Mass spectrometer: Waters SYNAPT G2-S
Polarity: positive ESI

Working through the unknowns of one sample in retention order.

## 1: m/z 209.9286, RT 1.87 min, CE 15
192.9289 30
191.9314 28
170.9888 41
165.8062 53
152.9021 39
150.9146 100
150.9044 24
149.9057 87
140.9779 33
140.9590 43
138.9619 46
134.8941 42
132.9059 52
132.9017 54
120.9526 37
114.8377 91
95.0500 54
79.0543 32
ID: Unknown. The spectrum may be mixed.

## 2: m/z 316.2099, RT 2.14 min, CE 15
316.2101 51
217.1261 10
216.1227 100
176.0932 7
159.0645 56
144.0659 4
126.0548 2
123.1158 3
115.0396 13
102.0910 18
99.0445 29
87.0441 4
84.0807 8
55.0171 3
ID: Tentatively COC(=O)CCC(=O)OCCN1C(C)(C)CC(O)CC1(C)C (C16H29NO5, [M+H]+). Estimated probability 0.63.
Annotated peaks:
  m/z 84.0807 C5H10N+
  m/z 99.0445 C5H7O2+
  m/z 102.0910 C5H12NO+
  m/z 115.0396 C5H7O3+
  m/z 144.0659 C6H10NO3+ (C10H20O2 lost)
  m/z 159.0645 C7H11O4+ (C9H19NO lost)
  m/z 176.0932 C7H14NO4+ (C9H16O lost)
  m/z 216.1227 C10H18NO4+ (C6H12O lost)
  m/z 316.2101 C16H30NO5+ precursor
Structure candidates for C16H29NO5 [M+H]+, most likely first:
  COC(=O)CCC(=O)OCCN1C(C)(C)CC(O)CC1(C)C (0.63)
  C=C(CC(=O)OC)OOCCN1C(C)(C)CC(O)CC1(C)C (0.06)
  COC(=O)CCC(=O)OCCN1C(C)(C)CCC(O)C1(C)C (0.03)
  something else (0.28)

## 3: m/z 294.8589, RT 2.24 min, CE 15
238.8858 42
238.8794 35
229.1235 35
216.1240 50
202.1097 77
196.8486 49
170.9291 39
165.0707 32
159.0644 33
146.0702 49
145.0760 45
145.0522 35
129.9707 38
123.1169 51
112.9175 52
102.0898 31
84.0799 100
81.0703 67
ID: No confident match or formula. The spectrum may be mixed.
